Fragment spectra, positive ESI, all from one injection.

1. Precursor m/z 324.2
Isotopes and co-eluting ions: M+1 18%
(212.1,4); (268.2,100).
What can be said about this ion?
Ion formula probably C20H26N3O+. A better scan would help confirm this. RT 75.2 min. Collision energy 35.

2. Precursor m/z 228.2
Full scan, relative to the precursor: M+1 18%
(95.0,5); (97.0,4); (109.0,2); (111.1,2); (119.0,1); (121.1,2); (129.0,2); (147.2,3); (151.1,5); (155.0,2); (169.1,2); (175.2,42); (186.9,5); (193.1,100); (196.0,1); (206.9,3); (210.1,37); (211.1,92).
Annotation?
Ion formula probably C13H26NO2+. A better scan would help confirm this. RT 70.7 min. Collision energy 35.

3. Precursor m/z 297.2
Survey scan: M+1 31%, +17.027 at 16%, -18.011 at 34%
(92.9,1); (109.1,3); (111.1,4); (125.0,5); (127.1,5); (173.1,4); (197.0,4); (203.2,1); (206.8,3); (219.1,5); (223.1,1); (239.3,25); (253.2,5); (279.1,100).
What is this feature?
Ion formula probably C18H33O3+. A better scan would help confirm this. RT 75.0 min. Collision energy 35.

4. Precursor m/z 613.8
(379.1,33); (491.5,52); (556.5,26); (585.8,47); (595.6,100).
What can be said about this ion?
Likely inorganic or metal-containing ion. The spectrum may be mixed. RT 66.7 min. Collision energy 35.

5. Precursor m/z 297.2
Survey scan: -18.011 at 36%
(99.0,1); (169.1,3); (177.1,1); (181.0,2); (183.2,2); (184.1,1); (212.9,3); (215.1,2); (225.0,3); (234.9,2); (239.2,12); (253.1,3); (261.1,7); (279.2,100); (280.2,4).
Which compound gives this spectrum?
Ion formula probably C18H33O3+. RT 71.5 min. Collision energy 35.

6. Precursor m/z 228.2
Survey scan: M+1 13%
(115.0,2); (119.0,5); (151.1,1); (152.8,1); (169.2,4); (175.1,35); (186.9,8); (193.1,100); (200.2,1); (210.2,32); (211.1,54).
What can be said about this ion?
Ion formula probably C13H26NO2+. A better scan would help confirm this. RT 70.7 min. Collision energy 35.

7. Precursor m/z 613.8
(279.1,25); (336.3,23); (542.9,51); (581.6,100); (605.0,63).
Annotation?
Likely inorganic or metal-containing ion. The spectrum may be mixed. RT 71.0 min. Collision energy 35.

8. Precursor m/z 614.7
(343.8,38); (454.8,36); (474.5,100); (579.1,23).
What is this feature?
Likely inorganic or metal-containing ion. RT 66.6 min. Collision energy 35.

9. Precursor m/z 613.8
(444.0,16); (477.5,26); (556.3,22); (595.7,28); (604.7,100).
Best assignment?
Likely inorganic or metal-containing ion. The spectrum may be mixed. RT 65.5 min. Collision energy 35.

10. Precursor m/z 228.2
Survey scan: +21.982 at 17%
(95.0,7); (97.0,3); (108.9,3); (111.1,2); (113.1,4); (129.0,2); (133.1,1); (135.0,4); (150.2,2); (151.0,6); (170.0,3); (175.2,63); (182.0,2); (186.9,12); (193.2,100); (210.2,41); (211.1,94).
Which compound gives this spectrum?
Ion formula probably C13H26NO2+. RT 70.2 min. Collision energy 35.

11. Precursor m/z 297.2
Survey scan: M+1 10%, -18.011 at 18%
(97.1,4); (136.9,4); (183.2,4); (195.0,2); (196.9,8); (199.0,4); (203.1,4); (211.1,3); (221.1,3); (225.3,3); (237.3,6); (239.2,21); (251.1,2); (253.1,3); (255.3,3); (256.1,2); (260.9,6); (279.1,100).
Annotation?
Ion formula probably C18H33O3+. A better scan would help confirm this. RT 76.3 min. Collision energy 35.

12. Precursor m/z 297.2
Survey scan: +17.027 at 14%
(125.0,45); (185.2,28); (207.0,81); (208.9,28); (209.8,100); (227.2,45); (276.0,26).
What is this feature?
Ion formula probably C18H33O3+. A better scan would help confirm this. RT 74.7 min. Collision energy 35.

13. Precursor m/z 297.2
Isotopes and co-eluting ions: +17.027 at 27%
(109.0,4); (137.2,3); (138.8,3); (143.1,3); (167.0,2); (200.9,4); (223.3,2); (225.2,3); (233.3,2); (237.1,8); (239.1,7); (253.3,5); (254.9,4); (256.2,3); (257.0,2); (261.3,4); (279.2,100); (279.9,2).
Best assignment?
Ion formula probably C18H33O3+. RT 75.0 min. Collision energy 35.

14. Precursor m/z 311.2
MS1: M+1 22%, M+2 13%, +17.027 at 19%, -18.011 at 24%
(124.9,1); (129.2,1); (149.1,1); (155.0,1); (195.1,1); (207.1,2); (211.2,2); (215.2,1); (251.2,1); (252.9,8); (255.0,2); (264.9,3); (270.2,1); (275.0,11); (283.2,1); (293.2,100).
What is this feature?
Composition C18H31O4+; not identified further. A better scan would help confirm this. RT 75.4 min. Collision energy 35.

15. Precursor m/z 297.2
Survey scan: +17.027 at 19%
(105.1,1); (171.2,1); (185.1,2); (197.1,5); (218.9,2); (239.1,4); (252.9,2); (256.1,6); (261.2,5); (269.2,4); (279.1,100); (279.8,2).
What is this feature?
Ion formula probably C18H33O3+. A better scan would help confirm this. RT 76.7 min. Collision energy 35.

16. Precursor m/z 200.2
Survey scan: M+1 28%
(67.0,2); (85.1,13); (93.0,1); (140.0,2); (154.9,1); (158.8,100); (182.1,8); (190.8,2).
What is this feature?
Ion formula probably C13H30N+. RT 64.4 min. Collision energy 35.

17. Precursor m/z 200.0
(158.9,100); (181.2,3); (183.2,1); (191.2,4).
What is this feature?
Likely inorganic or metal-containing ion. The spectrum may be mixed. RT 68.5 min. Collision energy 35.

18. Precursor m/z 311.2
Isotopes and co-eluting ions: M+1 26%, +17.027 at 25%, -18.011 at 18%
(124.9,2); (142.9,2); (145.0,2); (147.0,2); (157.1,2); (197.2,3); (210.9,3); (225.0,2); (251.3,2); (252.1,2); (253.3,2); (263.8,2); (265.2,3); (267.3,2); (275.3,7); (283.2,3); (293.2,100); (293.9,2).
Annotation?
Composition C18H31O4+; not identified further. A better scan would help confirm this. RT 75.4 min. Collision energy 35.

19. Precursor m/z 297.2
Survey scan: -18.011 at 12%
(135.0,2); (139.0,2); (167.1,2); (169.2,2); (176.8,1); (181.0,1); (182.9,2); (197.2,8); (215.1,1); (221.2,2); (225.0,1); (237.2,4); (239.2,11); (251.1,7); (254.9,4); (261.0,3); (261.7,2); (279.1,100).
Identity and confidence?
Ion formula probably C18H33O3+. A better scan would help confirm this. RT 76.3 min. Collision energy 35.

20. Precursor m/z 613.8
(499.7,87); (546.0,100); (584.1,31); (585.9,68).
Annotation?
Likely inorganic or metal-containing ion. RT 70.9 min. Collision energy 35.

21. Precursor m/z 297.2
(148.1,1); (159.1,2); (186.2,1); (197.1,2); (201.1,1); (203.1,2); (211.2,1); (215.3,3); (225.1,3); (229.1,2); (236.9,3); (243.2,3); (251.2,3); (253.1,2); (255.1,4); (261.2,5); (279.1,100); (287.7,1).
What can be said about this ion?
Ion formula probably C18H33O3+. A better scan would help confirm this. RT 71.4 min. Collision energy 35.

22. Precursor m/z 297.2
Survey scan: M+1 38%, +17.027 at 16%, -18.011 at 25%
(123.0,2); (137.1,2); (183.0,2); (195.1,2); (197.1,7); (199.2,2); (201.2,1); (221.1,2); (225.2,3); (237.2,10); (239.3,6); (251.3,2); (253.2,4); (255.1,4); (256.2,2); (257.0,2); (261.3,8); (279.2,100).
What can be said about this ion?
Ion formula probably C18H33O3+. A better scan would help confirm this. RT 74.2 min. Collision energy 35.

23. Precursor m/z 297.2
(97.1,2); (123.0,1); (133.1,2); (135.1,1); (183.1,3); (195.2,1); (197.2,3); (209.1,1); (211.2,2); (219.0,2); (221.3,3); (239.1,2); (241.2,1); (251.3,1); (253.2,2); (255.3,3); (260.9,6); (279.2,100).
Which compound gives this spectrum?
A weak lead: FA 18:2;O, C18H32O3, [M+H]+. RT 76.7 min. Collision energy 35.

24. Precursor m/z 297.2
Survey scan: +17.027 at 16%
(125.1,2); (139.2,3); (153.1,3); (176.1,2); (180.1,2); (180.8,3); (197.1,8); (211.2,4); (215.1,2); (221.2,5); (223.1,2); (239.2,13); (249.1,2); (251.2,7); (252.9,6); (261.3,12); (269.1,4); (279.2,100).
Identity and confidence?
Ion formula probably C18H33O3+. RT 74.6 min. Collision energy 35.

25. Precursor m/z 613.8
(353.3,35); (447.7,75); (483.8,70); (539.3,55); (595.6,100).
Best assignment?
Likely inorganic or metal-containing ion. The spectrum may be mixed. RT 64.4 min. Collision energy 35.

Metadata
MS platform: LTQ-FT (Thermo Fisher Scientific)
This injection: blank injection
Study: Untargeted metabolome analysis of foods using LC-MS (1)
